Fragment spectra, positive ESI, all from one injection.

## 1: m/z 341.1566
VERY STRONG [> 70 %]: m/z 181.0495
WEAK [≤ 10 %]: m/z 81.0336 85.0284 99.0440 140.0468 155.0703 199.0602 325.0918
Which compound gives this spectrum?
Formula candidates: C17H25O7+ (88% of fragment height); C15H26NaO7+ (88% of fragment height). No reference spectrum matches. Retention 157 s.

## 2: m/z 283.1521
VERY STRONG [> 70 %]: m/z 107.0491 [C7H7O+]
STRONG [30–70 %]: m/z 99.0440 [C5H7O2+] 108.0524 133.0649 [C9H9O+] 134.0682 188.1152 283.1510 [C15H23O5+ precursor]
MEDIUM [10–30 %]: m/z 71.0494 [C4H7O+] 147.0805 [C10H11O+] 148.0839 162.0995 165.0909 [C10H13O2+] 183.1017 [C10H15O3+] 187.1118 [C13H15O+]
WEAK [≤ 10 %]: m/z 93.0698 [C7H9+] 97.0648 [C6H9O+] 121.0648 [C8H9O+] 123.0804 125.0598 [C7H9O2+] 137.0961 [C9H13O+] 161.0960 [C11H13O+] 189.1172
What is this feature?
Ion formula C15H23O5+; adduct and structure open. This scan alone may not settle the call. Retention 160 s.
Chance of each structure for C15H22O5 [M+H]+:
  2,5,8,11,14-Pentadecanepentone, CC(=O)CCC(=O)CCC(=O)CCC(=O)CCC(C)=O (0.12)
  4,4-bis(2-oxopropyl)nonane-2,5,8-trione, CC(=O)CCC(=O)C(CC(C)=O)(CC(C)=O)CC(C)=O (0.06)
  not listed (0.82)

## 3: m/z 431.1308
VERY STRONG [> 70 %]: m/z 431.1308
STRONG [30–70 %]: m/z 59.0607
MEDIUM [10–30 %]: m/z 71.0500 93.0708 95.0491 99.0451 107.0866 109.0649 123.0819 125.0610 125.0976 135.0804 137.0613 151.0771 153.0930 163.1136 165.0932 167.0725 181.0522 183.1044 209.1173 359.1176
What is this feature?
Small ions: 125.0610 C7H9O2+, 107.0866 C8H11+, 99.0451 C5H7O2+, 93.0708 C7H9+, 59.0607 C2H7N2+. Formula: undetermined. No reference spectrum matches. Retention 159 s.

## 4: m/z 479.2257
VERY STRONG [> 70 %]: m/z 107.0491 [C7H7O+]
MEDIUM [10–30 %]: m/z 133.0648 [C9H9O+] 187.1117 [C13H15O+]
WEAK [≤ 10 %]: m/z 108.0523 131.0492 [C9H7O+] 145.0648 [C10H9O+] 147.0804 [C10H11O+] 149.0596 [C9H9O2+] 157.0646 [C11H9O+] 161.0959 [C11H13O+] 173.0597 [C11H9O2+] 281.1528 [C19H21O2+]
Which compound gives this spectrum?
[M+H]+ of C25H34O9; a weak lead is OCC1OC(OC(CCc2ccc(O)cc2)CC(O)CCc2ccc(O)cc2)C(O)C(O)C1O or something close to it. Retention 160 s.
Chance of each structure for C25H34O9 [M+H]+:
  OCC1OC(OC(CCc2ccc(O)cc2)CC(O)CCc2ccc(O)cc2)C(O)C(O)C1O (0.60)
  OCC1OC(OC(CCCCc2ccc(O)c(O)c2)CCc2ccc(O)cc2)C(O)C(O)C1O (0.05)
  not listed (0.35)

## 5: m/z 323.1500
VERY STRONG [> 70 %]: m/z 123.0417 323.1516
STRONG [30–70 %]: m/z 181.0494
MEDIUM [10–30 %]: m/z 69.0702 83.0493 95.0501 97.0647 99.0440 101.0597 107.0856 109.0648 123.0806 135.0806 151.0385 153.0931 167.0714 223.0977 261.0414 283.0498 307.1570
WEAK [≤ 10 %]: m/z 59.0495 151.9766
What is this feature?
Formula candidates: C18H19N4O2+ (86% of fragment height). If right, neutral C18H18N4O2, [M+H]+. If C18H19N4O2+: fragment formulas: 223.0977 C13H11N4+, 109.0648 C7H9O+, 107.0856 C8H11+, 101.0597 C5H9O2+, 99.0440 C5H7O2+, 97.0647 C6H9O+, 95.0501 C6H7O+, 83.0493 C5H7O+, 69.0702 C5H9+, 59.0495 C3H7O+. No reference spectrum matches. Retention 155 s.

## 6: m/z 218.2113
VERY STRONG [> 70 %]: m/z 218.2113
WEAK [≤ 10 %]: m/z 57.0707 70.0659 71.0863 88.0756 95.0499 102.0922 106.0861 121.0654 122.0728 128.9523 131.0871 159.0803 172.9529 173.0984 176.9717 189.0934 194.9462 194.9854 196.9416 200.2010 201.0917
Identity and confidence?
Ion formula probably C12H28NO2+. Retention 159 s.

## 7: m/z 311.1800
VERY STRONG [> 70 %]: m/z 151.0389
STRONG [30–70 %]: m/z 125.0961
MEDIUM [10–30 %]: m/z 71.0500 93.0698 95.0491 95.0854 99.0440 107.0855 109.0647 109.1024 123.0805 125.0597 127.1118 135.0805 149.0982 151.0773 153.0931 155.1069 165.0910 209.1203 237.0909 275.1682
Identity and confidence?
Small ions: 109.1024 C8H13+, 107.0855 C8H11+, 95.0854 C7H11+, 93.0698 C7H9+, 71.0500 C4H7O+. Formula: undetermined. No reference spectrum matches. Retention 154 s.

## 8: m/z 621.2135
VERY STRONG [> 70 %]: m/z 181.0496 [C9H9O4+]
STRONG [30–70 %]: m/z 621.2154 [C28H38NaO14+ precursor]
MEDIUM [10–30 %]: m/z 220.0344
WEAK [≤ 10 %]: m/z 155.0725 163.1137 165.0575 167.0729 181.1249 182.0530 197.0810 [C10H13O4+] 199.0629 209.1206 227.1312 245.1424 331.1223 [C11H23O11+] 343.1072 365.0923 [C10H21O14+]
What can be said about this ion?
Ion C28H38NaO14+, likely [M+Na]+ of C28H38O14; structure open. This scan alone may not settle the call. Retention 156 s.

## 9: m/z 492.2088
VERY STRONG [> 70 %]: m/z 145.0859 [C7H13O3+]
MEDIUM [10–30 %]: m/z 71.0493 [C4H7O+] 127.0754 [C7H11O2+]
WEAK [≤ 10 %]: m/z 113.0597 [C6H9O2+] 124.0394 131.0705 [C6H11O3+] 137.0598 [C8H9O2+] 146.0893 161.0595 [C10H9O2+] 191.0939 268.0807 [C12H14NO6+] 286.0912 [C12H16NO7+]
Annotation?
Ion C21H34NO12+, likely [M+NH4]+ of C21H30O12; structure open. This scan alone may not settle the call. Retention 160 s.

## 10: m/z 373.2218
VERY STRONG [> 70 %]: m/z 109.1011 [C8H13+] 135.1168 [C10H15+] 211.1691 [C13H23O2+]
STRONG [30–70 %]: m/z 119.0855 [C9H11+] 175.1480 [C13H19+] 193.1587 [C13H21O+]
MEDIUM [10–30 %]: m/z 95.0854 [C7H11+] 107.0854 [C8H11+] 121.1011 [C9H13+] 123.0803 133.1012 [C10H13+] 136.1202 137.0961 [C9H13O+] 151.1480 [C11H19+] 194.1621 212.1724
WEAK [≤ 10 %]: m/z 69.0701 [C5H9+] 83.0491 [C5H7O+] 110.1044 149.1324 [C11H17+] 151.1116 [C10H15O+] 176.1513
What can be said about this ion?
Ion C19H33O7+, likely [M+H]+ of C19H32O7; structure open. Class: Fatty Acyls. Retention 158 s.
Chance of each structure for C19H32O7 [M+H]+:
  CC1=CC(=O)CC(C)(C)C1CCC(C)OC1OC(CO)C(O)C(O)C1O (0.12)
  not listed (0.88)

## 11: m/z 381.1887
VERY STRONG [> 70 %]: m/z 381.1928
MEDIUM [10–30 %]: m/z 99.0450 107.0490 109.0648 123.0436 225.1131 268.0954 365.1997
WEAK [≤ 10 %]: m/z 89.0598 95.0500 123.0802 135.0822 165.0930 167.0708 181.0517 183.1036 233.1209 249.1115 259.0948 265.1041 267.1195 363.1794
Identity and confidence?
Precursor loses H2O to 363.1794. Small ions: 99.0450 C5H7O2+, 95.0500 C6H7O+, 89.0598 C4H9O2+. Often a marker: 89.0598 (polyethylene glycol unit); isomers are possible. Formula: undetermined. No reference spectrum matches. Retention 161 s.

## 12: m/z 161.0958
VERY STRONG [> 70 %]: m/z 161.0959 [C11H13O+ precursor]
MEDIUM [10–30 %]: m/z 131.0492 [C9H7O+] 133.0649 [C9H9O+] 139.9822
WEAK [≤ 10 %]: m/z 80.9451 84.9597 91.0542 [C7H7+] 103.0541 [C8H7+] 105.0698 [C8H9+] 107.0490 [C7H7O+] 114.9723 115.9700 116.9660 121.0651 [C8H9O+] 132.0569 133.1012 [C10H13+] 134.0684 137.9870 138.9860 143.0856 [C11H11+] 146.0726 159.0826
What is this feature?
Ion C11H13O+, likely [M+H]+ of C11H12O; structure open. Retention 162 s.

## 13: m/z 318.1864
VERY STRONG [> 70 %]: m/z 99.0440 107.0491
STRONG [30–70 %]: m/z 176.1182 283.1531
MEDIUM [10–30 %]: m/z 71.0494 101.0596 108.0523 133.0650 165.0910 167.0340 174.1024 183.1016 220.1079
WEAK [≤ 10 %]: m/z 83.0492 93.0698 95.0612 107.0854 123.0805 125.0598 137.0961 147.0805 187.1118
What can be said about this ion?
Small ions: 107.0854 C8H11+, 95.0612 C5H7N2+, 93.0698 C7H9+. Formula: undetermined. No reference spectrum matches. Retention 159 s.

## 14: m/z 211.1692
VERY STRONG [> 70 %]: m/z 109.1011 [C8H13+] 135.1168 [C10H15+]
STRONG [30–70 %]: m/z 95.0854 [C7H11+]
MEDIUM [10–30 %]: m/z 69.0701 [C5H9+] 81.0699 [C6H9+] 83.0491 [C5H7O+] 107.0854 [C8H11+] 109.0648 [C7H9O+] 119.0855 121.1011 [C9H13+] 123.0804 133.1012 [C10H13+] 136.1202 137.0961 [C9H13O+] 151.1116 [C10H15O+] 151.1480 [C11H19+] 175.1480 [C13H19+] 193.1587 [C13H21O+]
WEAK [≤ 10 %]: m/z 67.0545 [C5H7+] 83.0855 [C6H11+] 110.1044 123.1167 [C9H15+]
What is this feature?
Ion C13H23O2+, likely [M+H]+ of C13H22O2; structure open. Retention 158 s.

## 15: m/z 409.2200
VERY STRONG [> 70 %]: m/z 409.2215 [C20H34NaO7+ precursor]
WEAK [≤ 10 %]: m/z 83.0498 [C5H7O+] 95.0500 [C6H7O+] 97.0659 [C6H9O+] 99.0439 [C5H7O2+] 107.0868 [C8H11+] 109.0649 [C7H9O+] 123.0445 [C7H7O2+] 123.0817 125.0609 [C7H9O2+] 125.0958 127.0406 135.0822 137.0981 141.0927 149.0980 153.0930 165.0929 167.0720 391.2102 [C20H32NaO6+] 392.2149 393.1935
Best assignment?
Ion C20H34NaO7+, likely [M+Na]+ of C20H34O7; structure open. Retention 159 s.

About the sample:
Source: Homo sapiens
Mass spectrometer: Q Exactive
Preparation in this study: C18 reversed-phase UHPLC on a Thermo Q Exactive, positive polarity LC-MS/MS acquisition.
Run details: method: C18 RP-UHPLC, positive mode, Q Exactive; material: feces
Project: ONR HumanStudy
Keywords: Sleep
Repository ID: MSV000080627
